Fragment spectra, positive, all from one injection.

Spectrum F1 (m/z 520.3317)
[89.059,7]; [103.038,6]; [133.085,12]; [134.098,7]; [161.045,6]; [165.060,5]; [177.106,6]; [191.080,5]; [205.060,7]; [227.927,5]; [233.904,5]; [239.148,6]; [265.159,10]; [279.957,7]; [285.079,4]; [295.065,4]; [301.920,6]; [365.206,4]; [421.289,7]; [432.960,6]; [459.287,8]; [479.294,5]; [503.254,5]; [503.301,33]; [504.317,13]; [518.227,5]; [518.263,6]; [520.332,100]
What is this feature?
Ion formula probably C22H50NO12+. This scan alone may not settle the call. tR 2.6 min.

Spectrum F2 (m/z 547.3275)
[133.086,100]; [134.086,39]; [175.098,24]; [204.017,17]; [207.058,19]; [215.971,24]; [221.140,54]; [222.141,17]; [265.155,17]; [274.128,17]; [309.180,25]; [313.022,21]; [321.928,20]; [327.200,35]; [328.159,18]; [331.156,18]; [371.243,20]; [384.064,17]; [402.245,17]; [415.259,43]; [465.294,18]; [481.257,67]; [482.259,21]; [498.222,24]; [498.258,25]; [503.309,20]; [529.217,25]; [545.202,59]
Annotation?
Ion formula probably C24H51O13+. This scan alone may not settle the call. tR 2.7 min.

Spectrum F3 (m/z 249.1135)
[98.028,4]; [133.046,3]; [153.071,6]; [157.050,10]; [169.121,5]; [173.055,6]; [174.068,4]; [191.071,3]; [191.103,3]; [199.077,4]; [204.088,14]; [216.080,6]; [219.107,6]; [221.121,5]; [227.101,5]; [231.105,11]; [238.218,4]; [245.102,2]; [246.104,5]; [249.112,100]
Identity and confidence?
Ion formula probably C14H17O4+. This scan alone may not settle the call. tR 2.7 min.

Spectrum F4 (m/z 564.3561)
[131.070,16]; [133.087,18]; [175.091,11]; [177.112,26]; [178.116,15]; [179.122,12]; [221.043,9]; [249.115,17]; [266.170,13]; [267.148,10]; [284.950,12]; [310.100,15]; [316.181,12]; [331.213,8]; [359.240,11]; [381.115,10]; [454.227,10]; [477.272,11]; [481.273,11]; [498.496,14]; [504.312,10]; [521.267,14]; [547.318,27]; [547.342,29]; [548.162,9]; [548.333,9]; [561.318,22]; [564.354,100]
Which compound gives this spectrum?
The ion is C24H54NO13+. This scan alone may not settle the call. tR 2.7 min.

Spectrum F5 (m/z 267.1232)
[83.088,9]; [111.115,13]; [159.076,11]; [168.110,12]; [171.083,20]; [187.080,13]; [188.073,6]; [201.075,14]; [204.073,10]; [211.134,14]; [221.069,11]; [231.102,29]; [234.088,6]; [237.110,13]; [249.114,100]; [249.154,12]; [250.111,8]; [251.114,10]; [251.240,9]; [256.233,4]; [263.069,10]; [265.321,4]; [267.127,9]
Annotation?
Ion formula probably C14H19O5+. This scan alone may not settle the call. tR 2.7 min.

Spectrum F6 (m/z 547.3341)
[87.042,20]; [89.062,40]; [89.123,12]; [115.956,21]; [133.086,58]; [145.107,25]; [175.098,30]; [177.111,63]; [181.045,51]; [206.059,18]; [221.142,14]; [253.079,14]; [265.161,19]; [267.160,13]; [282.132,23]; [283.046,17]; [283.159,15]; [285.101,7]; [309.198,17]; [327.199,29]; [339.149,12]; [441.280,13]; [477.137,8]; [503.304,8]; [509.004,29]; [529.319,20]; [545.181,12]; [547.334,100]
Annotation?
The ion is C24H51O13+. This scan alone may not settle the call. tR 2.7 min.

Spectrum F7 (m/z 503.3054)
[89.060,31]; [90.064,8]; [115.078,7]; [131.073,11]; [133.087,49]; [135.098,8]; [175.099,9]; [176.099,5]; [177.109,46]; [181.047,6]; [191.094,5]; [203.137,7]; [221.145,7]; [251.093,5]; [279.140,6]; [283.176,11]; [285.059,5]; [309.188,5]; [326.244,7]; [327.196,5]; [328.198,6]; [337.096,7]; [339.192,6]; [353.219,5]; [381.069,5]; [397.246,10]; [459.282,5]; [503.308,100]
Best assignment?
[M+H]+ of C22H46O12, probably undecaethylene glycol, OCCOCCOCCOCCOCCOCCOCCOCCOCCOCCOCCO. tR 2.7 min.

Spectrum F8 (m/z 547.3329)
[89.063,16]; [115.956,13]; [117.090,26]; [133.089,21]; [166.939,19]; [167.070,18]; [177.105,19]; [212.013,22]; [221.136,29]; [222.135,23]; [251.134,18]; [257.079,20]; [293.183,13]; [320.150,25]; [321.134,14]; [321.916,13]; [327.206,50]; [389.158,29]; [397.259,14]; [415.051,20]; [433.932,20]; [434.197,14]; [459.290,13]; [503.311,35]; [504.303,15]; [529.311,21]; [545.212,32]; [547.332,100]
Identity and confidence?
Ion formula probably C24H51O13+. This scan alone may not settle the call. Some main peaks are unassigned, so the spectrum may be mixed. tR 2.7 min.

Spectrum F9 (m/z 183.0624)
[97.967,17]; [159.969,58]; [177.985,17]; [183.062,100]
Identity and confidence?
Likely inorganic or metal-containing ion. This scan alone may not settle the call. tR 2.7 min.

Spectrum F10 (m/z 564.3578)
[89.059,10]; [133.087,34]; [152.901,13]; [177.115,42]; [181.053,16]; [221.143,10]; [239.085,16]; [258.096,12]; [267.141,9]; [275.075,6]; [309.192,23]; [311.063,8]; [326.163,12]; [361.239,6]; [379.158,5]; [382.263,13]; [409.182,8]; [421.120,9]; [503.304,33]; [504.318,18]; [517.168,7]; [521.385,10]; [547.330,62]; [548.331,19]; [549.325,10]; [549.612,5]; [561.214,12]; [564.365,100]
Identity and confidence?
Mass differences fit NH3 to 547.330. Fragments with one fitting formula: 89.059 C4H9O2+. Possible markers: 89.059 (polyethylene glycol unit). tR 2.8 min.

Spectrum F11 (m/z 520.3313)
[89.058,14]; [103.040,15]; [131.061,4]; [133.090,27]; [150.969,4]; [175.095,9] (C8H15O4+); [177.110,7] (C8H17O4+); [178.122,4] (C11H16NO+); [219.118,8] (C17H15+); [235.113,7] (C17H15O+); [239.151,6]; [243.146,4]; [265.170,4]; [266.168,6]; [269.163,4]; [309.197,4]; [353.216,9]; [371.217,5]; [441.249,4]; [459.295,7]; [480.468,4]; [503.304,43] (C22H47O12+); [504.327,15]; [505.302,5]; [517.307,7]; [518.288,5]; [518.334,4]; [520.332,100] (precursor)
Which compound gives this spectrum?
Ion formula probably C22H50NO12+. tR 2.8 min.

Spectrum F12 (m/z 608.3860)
[87.042,6]; [89.055,7]; [133.084,7]; [176.003,12] (CH6NO9+); [177.115,12]; [178.121,9] (C11H16NO+); [198.082,6]; [217.109,9]; [235.120,6]; [243.103,6]; [253.108,8] (C13H17O5+); [259.098,6] (C15H15O4+); [269.100,7] (C13H17O6+); [304.239,5]; [338.094,8] (C8H20NO13+); [377.232,6]; [397.254,6]; [459.284,6]; [469.039,5]; [485.143,7]; [491.325,8] (C25H47O9+); [539.427,7]; [548.236,8]; [591.353,38] (C26H55O14+); [592.374,6]; [605.261,8]; [605.285,10]; [608.385,100] (precursor)
What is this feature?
Ion formula probably C26H58NO14+. This scan alone may not settle the call. tR 2.9 min.

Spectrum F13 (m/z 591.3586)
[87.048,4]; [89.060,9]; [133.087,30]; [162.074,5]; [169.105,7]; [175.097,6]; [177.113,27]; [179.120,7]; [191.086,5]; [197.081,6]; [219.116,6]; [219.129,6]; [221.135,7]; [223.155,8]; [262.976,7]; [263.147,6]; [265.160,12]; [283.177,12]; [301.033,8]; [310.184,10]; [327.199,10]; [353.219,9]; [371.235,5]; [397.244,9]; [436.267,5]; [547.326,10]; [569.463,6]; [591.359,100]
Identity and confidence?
[M+H]+ of C26H54O14, probably HO-PEG13-OH, OCCOCCOCCOCCOCCOCCOCCOCCOCCOCCOCCOCCOCCO. tR 2.9 min.

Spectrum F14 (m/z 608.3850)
[89.059,7] (C4H9O2+ (piece *CCOCCO)); [103.034,2]; [133.088,7]; [133.118,3]; [177.113,12] (C8H17O4+ (piece *CCOCCOCCOCCO)); [178.112,3]; [179.126,1] (C8H19O4+ (piece *CCOCCOCCOCCO)); [191.090,4] (C8H15O5+); [214.026,2]; [221.127,2]; [235.129,3]; [279.149,2]; [279.165,2]; [283.168,2] (C19H23O2+); [297.231,3]; [327.199,2] (C14H31O8+ (piece *OCCOCCOCCOCCOCCOCCOCCO)); [353.213,4]; [371.216,2]; [486.333,2]; [500.369,2]; [515.091,2]; [591.357,36] (C26H55O14+); [592.358,6]; [593.392,3]; [605.289,2]; [605.326,2]; [606.332,2]; [608.383,100] (precursor)
Identity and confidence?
[M+NH4]+ of C26H54O14: HO-PEG13-OH, OCCOCCOCCOCCOCCOCCOCCOCCOCCOCCOCCOCCOCCO. This scan alone may not settle the call. tR 2.9 min.
Structure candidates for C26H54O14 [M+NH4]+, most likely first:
HO-PEG13-OH, OCCOCCOCCOCCOCCOCCOCCOCCOCCOCCOCCOCCOCCO 91%
none of these 9%

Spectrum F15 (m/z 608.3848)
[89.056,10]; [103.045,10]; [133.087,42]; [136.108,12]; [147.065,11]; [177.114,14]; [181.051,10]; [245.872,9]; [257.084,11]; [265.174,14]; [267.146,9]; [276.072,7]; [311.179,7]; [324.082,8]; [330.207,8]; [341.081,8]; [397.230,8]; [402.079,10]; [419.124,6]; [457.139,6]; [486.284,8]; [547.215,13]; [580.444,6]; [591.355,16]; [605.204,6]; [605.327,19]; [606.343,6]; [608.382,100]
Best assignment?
Ion formula probably C26H58NO14+. tR 3.0 min.

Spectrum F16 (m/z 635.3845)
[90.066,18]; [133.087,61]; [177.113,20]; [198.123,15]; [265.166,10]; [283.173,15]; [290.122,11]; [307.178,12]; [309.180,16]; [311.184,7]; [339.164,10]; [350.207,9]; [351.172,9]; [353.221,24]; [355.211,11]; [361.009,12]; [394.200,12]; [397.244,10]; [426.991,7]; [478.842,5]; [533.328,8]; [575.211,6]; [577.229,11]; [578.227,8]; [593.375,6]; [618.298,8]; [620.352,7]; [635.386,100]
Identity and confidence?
The ion is C28H59O15+. This scan alone may not settle the call. tR 3.0 min.

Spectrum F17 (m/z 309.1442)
[167.976,3]; [169.125,9]; [177.024,7]; [231.123,8] (C11H19O5+); [245.234,4]; [246.901,4]; [247.142,7] (C14H19N2O2+); [251.087,9]; [251.201,13]; [263.222,4]; [273.127,12]; [291.090,5]; [291.133,55] (C15H19N2O4+); [292.133,6]; [293.211,5]; [293.944,3]; [303.186,4]; [307.149,11]; [309.143,100] (precursor)
Best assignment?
Ion C15H21N2O5+, likely [M+H]+ of C15H20N2O5; structure open. This scan alone may not settle the call. tR 3.2 min.

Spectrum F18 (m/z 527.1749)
[181.050,100] (C9H9O4+); [182.053,9]; [185.084,22]; [199.031,3]; [241.094,3]; [251.080,4]; [283.089,4]; [325.095,6]; [343.104,10] (C15H19O9+); [344.105,9]; [364.992,3]; [403.218,3]
What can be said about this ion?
Ion C24H31O13+, likely [M+H]+ of C24H30O13; structure open. This scan alone may not settle the call. tR 3.2 min.
Structure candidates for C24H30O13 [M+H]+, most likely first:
COc1cc(C(=O)OCC2OC(Oc3cc(OC)c(OC)c(OC)c3)C(O)C(O)C2O)cc(OC)c1O 16%
none of these 84%

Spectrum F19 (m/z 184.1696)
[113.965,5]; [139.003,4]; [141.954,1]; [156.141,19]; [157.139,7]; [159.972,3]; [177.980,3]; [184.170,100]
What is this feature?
Ion formula probably C11H22NO+. tR 3.2 min.

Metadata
Organism: Homo sapiens
Acquired on: maXis
Preparation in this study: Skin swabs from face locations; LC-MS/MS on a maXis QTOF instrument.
Treatment: Colgate facial cleanser
Time: day 14, 0 hours after use
Material: facial skin swab
Title: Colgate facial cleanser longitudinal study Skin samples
